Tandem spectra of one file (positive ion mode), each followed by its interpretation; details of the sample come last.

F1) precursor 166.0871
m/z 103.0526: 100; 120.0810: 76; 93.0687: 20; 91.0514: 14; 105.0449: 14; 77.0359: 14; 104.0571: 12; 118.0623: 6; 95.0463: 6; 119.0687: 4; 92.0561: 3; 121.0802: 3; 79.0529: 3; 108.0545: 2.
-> Precursor loses CH2O2 to 120.0810. Likely Phenylalanine, NC(Cc1ccccc1)C(=O)O (C9H11NO2, [M+H]+). This scan alone may not settle the call. Confidence 0.78. Eluted at 0.7 min.
Chance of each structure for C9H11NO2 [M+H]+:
  Phenylalanine, NC(Cc1ccccc1)C(=O)O: 0.78
  none of these: 0.22

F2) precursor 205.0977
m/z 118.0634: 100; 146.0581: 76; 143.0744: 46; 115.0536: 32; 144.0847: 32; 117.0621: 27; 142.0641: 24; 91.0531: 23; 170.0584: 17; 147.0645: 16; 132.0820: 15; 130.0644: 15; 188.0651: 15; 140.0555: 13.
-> Precursor loses H2O + NH3 to 170.0584, C2H5NO2 to 130.0644. C11H13N2O2+; most likely C11H12N2O2 as [M+H]+. No structure assigned. Likely class: Indoles and derivatives. Confidence 0.83. Eluted at 1.7 min.
Chance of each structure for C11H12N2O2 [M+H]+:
  Tryptophan, NC(Cc1c[nH]c2ccccc12)C(=O)O: 0.15
  none of these: 0.85

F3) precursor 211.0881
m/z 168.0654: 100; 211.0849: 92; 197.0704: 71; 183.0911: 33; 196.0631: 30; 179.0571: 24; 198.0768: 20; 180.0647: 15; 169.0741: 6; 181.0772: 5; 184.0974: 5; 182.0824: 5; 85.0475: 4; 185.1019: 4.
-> Precursor loses CO to 183.0911. Tentatively Pyocyanin, C[n+]1c2ccccc2nc2c([O-])cccc21 (C13H10N2O, [M+H]+). Likely class: Diazanaphthalenes. Confidence 0.52. Eluted at 2.0 min.
Chance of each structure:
  Pyocyanin, C[n+]1c2ccccc2nc2c([O-])cccc21 as [M+H]+: 0.52
  C[n+]1c2ccccc2nc2cc(O)ccc21 as [M]+: 0.05
  none of these: 0.43

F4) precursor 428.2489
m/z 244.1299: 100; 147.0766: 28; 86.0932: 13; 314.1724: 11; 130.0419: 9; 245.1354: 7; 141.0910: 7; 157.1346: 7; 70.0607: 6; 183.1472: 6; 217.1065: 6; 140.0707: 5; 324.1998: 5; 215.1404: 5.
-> C19H34N5O6+; most likely C19H33N5O6 as [M+H]+. No structure assigned. Likely class: Polypeptides. This scan alone may not settle the call. Confidence 0.87. Eluted at 2.0 min.
Chance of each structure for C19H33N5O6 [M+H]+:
  CCC(C)C(NC(=O)C(C)N)C(=O)N1CCCC1C(=O)NC(CCC(N)=O)C(=O)O (in silico): 0.11
  CC(C)CC(NC(=O)C(C)N)C(=O)N1CCCC1C(=O)NC(CCC(N)=O)C(=O)O (in silico): 0.07
  none of these: 0.82

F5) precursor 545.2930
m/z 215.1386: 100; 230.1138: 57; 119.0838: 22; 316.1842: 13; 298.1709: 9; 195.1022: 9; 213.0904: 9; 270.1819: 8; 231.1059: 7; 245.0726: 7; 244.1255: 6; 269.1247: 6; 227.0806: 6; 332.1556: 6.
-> C23H41N6O9+; most likely C23H40N6O9 as [M+H]+. No structure assigned. This scan alone may not settle the call. Confidence 0.81. Eluted at 2.0 min.
Chance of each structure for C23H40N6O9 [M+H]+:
  CC(C)C(NC(=O)C1CCCN1C(=O)C(NC(=O)C(CCC(N)=O)NC(=O)C(N)C(C)O)C(C)O)C(=O)O (in silico): 0.15
  none of these: 0.85

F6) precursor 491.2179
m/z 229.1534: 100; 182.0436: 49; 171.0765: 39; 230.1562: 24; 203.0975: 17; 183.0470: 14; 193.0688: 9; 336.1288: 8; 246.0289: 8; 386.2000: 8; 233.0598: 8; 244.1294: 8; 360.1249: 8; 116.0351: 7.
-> C20H35N4O8S+; most likely C20H34N4O8S as [M+H]+. No structure assigned. Likely class: Polypeptides. This scan alone may not settle the call. Confidence 0.86. Eluted at 2.0 min.

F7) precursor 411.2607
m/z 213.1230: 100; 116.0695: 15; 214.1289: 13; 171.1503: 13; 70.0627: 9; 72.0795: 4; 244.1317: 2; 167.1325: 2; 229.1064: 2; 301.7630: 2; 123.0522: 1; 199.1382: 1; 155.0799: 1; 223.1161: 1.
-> [M+H]+ of C20H34N4O5; probably CC(C)C(N)C(=O)NC(C(=O)N1CCCC1C(=O)N1CCCC1C(=O)O)C(C)C or a near isomer. Likely class: Polypeptides. Confidence 0.75. Eluted at 2.1 min.
Chance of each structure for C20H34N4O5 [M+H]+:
  CC(C)C(N)C(=O)NC(C(=O)N1CCCC1C(=O)N1CCCC1C(=O)O)C(C)C: 0.75
  none of these: 0.25

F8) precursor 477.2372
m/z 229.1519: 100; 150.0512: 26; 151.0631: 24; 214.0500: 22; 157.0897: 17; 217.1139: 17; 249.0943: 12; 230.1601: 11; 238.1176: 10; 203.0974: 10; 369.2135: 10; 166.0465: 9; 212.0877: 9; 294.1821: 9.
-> C20H37N4O7S+; most likely C20H36N4O7S as [M+H]+. No structure assigned. This scan alone may not settle the call. Confidence 0.78. Eluted at 2.1 min.

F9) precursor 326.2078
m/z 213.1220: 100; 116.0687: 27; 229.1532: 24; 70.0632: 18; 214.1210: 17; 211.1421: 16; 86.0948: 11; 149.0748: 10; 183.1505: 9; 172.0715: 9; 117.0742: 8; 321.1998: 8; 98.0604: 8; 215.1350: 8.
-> [M+H]+ of C16H27N3O4; a weak lead is Ile-Pro-Pro, CCC(C)C(N)C(=O)N1CCCC1C(=O)N1CCCC1C(=O)O or something close to it. Confidence 0.51. Eluted at 2.1 min.
Chance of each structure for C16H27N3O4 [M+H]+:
  Ile-Pro-Pro, CCC(C)C(N)C(=O)N1CCCC1C(=O)N1CCCC1C(=O)O: 0.33
  Leu-Pro-Pro, CC(C)CC(N)C(=O)N1CCCC1C(=O)N1CCCC1C(=O)O: 0.30
  none of these: 0.37

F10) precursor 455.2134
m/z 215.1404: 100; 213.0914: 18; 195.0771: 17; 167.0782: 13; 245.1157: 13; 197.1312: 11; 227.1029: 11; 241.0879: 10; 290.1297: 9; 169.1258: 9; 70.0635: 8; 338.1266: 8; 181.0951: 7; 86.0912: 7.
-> C20H31N4O8+; most likely C20H30N4O8 as [M+H]+. No structure assigned. This scan alone may not settle the call. Confidence 0.77. Eluted at 2.2 min.
Chance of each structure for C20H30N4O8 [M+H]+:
  CC(C)C(NC(=O)C1CCCN1C(=O)C(CCC(=O)O)NC(=O)C1CCC(=O)N1)C(=O)O (in silico): 0.11
  none of these: 0.89

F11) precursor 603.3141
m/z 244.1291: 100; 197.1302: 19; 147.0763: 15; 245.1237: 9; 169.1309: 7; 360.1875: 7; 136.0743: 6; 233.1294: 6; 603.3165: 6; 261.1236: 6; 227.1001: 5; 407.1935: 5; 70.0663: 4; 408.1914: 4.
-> [M+H]+ of C29H42N6O8; probably CC(C)C(N)C(=O)N1CCCC1C(=O)NC(Cc1ccc(O)cc1)C(=O)N1CCCC1C(=O)NC(CCC(N)=O)C(=O)O or a near isomer. Confidence 0.75. Eluted at 2.2 min.
Chance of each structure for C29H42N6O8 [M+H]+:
  CC(C)C(N)C(=O)N1CCCC1C(=O)NC(Cc1ccc(O)cc1)C(=O)N1CCCC1C(=O)NC(CCC(N)=O)C(=O)O: 0.75
  none of these: 0.25

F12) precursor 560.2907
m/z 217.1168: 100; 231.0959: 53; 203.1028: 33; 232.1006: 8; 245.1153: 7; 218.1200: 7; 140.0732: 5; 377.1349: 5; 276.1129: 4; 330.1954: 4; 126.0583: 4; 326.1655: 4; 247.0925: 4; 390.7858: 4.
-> C24H42N5O10+; most likely C24H41N5O10 as [M+H]+. No structure assigned. Confidence 0.89. Eluted at 2.2 min.
Chance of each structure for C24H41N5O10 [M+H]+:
  CCC(C)C(NC(=O)C(CCC(=O)O)NC(=O)C(N)C(C)O)C(=O)N1CCCC1C(=O)NC(C(=O)O)C(C)O (in silico): 0.10
  CC(C)CC(NC(=O)C(CCC(=O)O)NC(=O)C(N)C(C)O)C(=O)N1CCCC1C(=O)NC(C(=O)O)C(C)O (in silico): 0.05
  none of these: 0.85

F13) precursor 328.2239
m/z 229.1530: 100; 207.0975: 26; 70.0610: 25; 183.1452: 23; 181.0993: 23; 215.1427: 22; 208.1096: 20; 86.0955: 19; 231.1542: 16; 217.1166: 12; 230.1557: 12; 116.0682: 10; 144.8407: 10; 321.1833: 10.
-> Best ion formula, uncertain: C16H30N3O4+. Confidence 0.58. Eluted at 2.3 min.
Chance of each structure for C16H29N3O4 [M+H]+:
  Diprotin B, CC(C)CC(NC(=O)C1CCCN1C(=O)C(N)C(C)C)C(=O)O: 0.17
  CCC(C)C(NC(=O)C1CCCN1C(=O)C(N)C(C)C)C(=O)O: 0.13
  Ile-Pro-Val, CCC(C)C(N)C(=O)N1CCCC1C(=O)NC(C(=O)O)C(C)C: 0.08
  none of these: 0.62

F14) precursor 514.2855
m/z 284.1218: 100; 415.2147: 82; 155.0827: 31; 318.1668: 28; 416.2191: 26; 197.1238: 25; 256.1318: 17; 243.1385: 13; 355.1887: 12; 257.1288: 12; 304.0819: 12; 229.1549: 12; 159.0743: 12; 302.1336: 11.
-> C23H40N5O8+; most likely C23H39N5O8 as [M+H]+. No structure assigned. This scan alone may not settle the call. Confidence 0.81. Eluted at 2.3 min.

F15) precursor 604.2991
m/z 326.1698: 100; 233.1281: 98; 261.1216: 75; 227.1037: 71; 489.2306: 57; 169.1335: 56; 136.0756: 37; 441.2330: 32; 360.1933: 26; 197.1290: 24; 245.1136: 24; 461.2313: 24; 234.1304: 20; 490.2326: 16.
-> [M+H]+ of C29H41N5O9; probably beta-casochemotide-1, CC(C)C(NC(=O)C1CCCN1C(=O)C(N)Cc1ccc(O)cc1)C(=O)NC(CCC(=O)O)C(=O)N1CCCC1C(=O)O or a near isomer. Likely class: Polypeptides. Confidence 0.71. Eluted at 2.4 min.
Chance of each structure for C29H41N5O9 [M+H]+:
  beta-casochemotide-1, CC(C)C(NC(=O)C1CCCN1C(=O)C(N)Cc1ccc(O)cc1)C(=O)NC(CCC(=O)O)C(=O)N1CCCC1C(=O)O: 0.71
  none of these: 0.29

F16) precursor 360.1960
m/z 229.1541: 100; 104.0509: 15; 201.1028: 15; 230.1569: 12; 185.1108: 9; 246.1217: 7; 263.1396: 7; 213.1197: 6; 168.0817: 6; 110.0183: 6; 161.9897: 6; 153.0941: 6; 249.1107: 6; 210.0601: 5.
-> C16H30N3O4S+; most likely C16H29N3O4S as [M+H]+. No structure assigned. Confidence 0.74. Eluted at 2.4 min.
Chance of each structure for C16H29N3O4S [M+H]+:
  Met-Pro-Ile, CCC(C)C(NC(=O)C1CCCN1C(=O)C(N)CCSC)C(=O)O: 0.39
  Met-Pro-Leu, CSCCC(N)C(=O)N1CCCC1C(=O)NC(CC(C)C)C(=O)O: 0.10
  none of these: 0.51

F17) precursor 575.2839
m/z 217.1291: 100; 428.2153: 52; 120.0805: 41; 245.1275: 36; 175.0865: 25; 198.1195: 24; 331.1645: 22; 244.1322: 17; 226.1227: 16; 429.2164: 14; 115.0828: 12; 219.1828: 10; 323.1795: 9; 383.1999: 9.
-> [M+H]+ of C27H38N6O8; a weak lead is NC(=O)CCC(NC(=O)C1CCCN1C(=O)C1CCCN1C(=O)C(N)Cc1ccccc1)C(=O)NC(CO)C(=O)O or something close to it. Likely class: Polypeptides. This scan alone may not settle the call. Confidence 0.63. Eluted at 2.4 min.
Chance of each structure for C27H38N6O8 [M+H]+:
  NC(=O)CCC(NC(=O)C1CCCN1C(=O)C1CCCN1C(=O)C(N)Cc1ccccc1)C(=O)NC(CO)C(=O)O: 0.63
  none of these: 0.37

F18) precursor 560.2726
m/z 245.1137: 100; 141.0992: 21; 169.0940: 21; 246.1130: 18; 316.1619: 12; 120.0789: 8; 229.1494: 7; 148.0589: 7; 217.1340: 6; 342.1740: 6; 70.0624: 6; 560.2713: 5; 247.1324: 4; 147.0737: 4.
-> [M+H]+ of C27H37N5O8; probably CC(N)C(=O)N1CCCC1C(=O)NC(Cc1ccccc1)C(=O)N1CCCC1C(=O)NC(CCC(=O)O)C(=O)O or a near isomer. Confidence 0.72. Eluted at 2.5 min.
Chance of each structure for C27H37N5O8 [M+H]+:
  CC(N)C(=O)N1CCCC1C(=O)NC(Cc1ccccc1)C(=O)N1CCCC1C(=O)NC(CCC(=O)O)C(=O)O: 0.72
  none of these: 0.28

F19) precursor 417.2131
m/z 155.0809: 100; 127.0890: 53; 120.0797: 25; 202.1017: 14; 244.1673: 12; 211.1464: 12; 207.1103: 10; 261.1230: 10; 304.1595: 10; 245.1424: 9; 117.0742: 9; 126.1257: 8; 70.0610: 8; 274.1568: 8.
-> C21H29N4O5+; most likely C21H28N4O5 as [M+H]+. No structure assigned. This scan alone may not settle the call. Confidence 0.73. Eluted at 2.5 min.
Chance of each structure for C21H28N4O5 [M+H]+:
  NC(Cc1ccccc1)C(=O)N1CCCC1C(=O)NCC(=O)N1CCCC1C(=O)O: 0.08
  O=C(CNC(=O)C1CCCN1)NC(Cc1ccccc1)C(=O)N1CCCC1C(=O)O (in silico): 0.04
  NCC(=O)N1CCCC1C(=O)NC(Cc1ccccc1)C(=O)N1CCCC1C(=O)O (in silico): 0.03
  none of these: 0.85

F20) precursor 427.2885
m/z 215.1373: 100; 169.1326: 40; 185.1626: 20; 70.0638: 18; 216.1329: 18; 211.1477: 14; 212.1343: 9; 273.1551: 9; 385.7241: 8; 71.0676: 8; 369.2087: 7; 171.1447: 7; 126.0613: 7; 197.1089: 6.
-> C21H39N4O5+; most likely C21H38N4O5 as [M+H]+. No structure assigned. This scan alone may not settle the call. Confidence 0.81. Eluted at 2.5 min.
Chance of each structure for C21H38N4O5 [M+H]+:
  CC(C)CC(NC(=O)C(N)C(C)C)C(=O)N1CCCC1C(=O)NC(C(=O)O)C(C)C: 0.26
  CCC(C)C(NC(=O)C(N)C(C)C)C(=O)N1CCCC1C(=O)NC(C(=O)O)C(C)C (in silico): 0.05
  CC(C)CC(N)C(=O)NC(C(=O)N1CCCC1C(=O)NC(C(=O)O)C(C)C)C(C)C (in silico): 0.03
  none of these: 0.66

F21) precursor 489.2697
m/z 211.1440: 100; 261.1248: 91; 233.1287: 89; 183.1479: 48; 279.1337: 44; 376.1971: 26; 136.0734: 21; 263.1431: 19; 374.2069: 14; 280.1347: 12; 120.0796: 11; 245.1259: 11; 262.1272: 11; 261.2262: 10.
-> [M+H]+ of C25H36N4O6; a weak lead is CC(C)CC(N)C(=O)N1CCCC1C(=O)NC(Cc1ccc(O)cc1)C(=O)N1CCCC1C(=O)O or something close to it. Likely class: Polypeptides. Confidence 0.52. Eluted at 2.5 min.
Chance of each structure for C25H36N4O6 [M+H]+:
  CC(C)CC(N)C(=O)N1CCCC1C(=O)NC(Cc1ccc(O)cc1)C(=O)N1CCCC1C(=O)O: 0.38
  CCC(C)C(N)C(=O)N1CCCC1C(=O)NC(Cc1ccc(O)cc1)C(=O)N1CCCC1C(=O)O (in silico): 0.06
  none of these: 0.56

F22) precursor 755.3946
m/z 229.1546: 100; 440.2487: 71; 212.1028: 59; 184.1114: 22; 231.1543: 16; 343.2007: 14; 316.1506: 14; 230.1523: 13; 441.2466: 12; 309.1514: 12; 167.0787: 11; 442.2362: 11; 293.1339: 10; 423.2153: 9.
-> C33H55N8O12+; most likely C33H54N8O12 as [M+H]+. No structure assigned. Confidence 0.84. Eluted at 2.6 min.

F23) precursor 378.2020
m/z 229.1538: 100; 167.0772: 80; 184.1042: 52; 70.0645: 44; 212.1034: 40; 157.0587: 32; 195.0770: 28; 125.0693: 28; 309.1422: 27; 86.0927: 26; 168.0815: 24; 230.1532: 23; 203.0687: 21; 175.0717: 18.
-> Best ion formula, uncertain: C19H28N3O5+. This scan alone may not settle the call. Confidence 0.75. Eluted at 2.7 min.

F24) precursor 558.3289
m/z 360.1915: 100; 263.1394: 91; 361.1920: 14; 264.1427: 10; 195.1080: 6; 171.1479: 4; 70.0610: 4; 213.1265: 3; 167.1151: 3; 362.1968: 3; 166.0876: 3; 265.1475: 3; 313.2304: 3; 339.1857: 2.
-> [M+H]+ of C29H43N5O6; probably CC(C)C(N)C(=O)NC(C(=O)N1CCCC1C(=O)N1CCCC1C(=O)NC(Cc1ccccc1)C(=O)O)C(C)C or a near isomer. Confidence 0.77. Eluted at 2.8 min.
Chance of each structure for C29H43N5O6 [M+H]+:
  CC(C)C(N)C(=O)NC(C(=O)N1CCCC1C(=O)N1CCCC1C(=O)NC(Cc1ccccc1)C(=O)O)C(C)C: 0.77
  none of these: 0.23

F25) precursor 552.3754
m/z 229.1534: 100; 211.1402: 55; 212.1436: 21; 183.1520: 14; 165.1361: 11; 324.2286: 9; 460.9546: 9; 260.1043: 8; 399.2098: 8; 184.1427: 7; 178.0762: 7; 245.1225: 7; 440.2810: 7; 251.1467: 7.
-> Best ion formula, uncertain: C28H50N5O6+. Confidence 0.60. Eluted at 3.1 min.
Chance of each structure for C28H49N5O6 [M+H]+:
  CCC(C)C(N)C(=O)N1CCCC1C(=O)NC(C(=O)N1CCCC1C(=O)NC(C(=O)O)C(C)CC)C(C)CC (in silico): 0.18
  none of these: 0.82

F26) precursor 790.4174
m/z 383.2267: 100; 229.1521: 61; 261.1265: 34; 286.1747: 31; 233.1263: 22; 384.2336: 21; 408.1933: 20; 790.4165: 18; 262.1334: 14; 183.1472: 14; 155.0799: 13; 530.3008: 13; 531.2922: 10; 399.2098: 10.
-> [M+H]+ of C41H55N7O9; a weak lead is CCC(C)C(NC(=O)C1CCCN1C(=O)CNC(=O)C1CCCN1C(=O)C(Cc1ccccc1)NC(=O)C1CCCN1C(=O)C(N)Cc1ccc(O)cc1)C(=O)O or something close to it. Confidence 0.62. Eluted at 3.1 min.
Chance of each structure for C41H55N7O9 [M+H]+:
  CCC(C)C(NC(=O)C1CCCN1C(=O)CNC(=O)C1CCCN1C(=O)C(Cc1ccccc1)NC(=O)C1CCCN1C(=O)C(N)Cc1ccc(O)cc1)C(=O)O: 0.62
  none of these: 0.38

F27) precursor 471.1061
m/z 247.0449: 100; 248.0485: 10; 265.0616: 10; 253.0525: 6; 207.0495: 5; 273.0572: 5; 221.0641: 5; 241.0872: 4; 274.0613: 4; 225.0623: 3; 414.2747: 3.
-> Best ion formula, uncertain: C26H16N4NaO4+. This scan alone may not settle the call. Confidence 0.66. Eluted at 3.6 min.

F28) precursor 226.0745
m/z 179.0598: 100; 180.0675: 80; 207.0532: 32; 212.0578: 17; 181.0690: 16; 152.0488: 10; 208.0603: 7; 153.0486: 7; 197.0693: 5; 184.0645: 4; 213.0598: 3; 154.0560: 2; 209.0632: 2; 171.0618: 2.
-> Likely calcium adduct ion: CaC6H18O6+. This scan alone may not settle the call. Confidence 0.75. Eluted at 3.9 min.

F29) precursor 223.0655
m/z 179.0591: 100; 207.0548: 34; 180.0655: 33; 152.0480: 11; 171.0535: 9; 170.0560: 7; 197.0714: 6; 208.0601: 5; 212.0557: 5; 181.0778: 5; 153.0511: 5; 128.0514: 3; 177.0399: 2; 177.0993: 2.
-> Likely calcium adduct ion: CaC10H15O3+. This scan alone may not settle the call. Confidence 0.62. Eluted at 3.9 min.

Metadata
Species: Pseudomonas aeruginosa
Mass spectrometer: microTOF LC
Preparation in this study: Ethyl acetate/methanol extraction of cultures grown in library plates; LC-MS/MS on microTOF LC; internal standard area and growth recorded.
Strain: PA14
Extract: ethyl acetate/methanol
Genotype: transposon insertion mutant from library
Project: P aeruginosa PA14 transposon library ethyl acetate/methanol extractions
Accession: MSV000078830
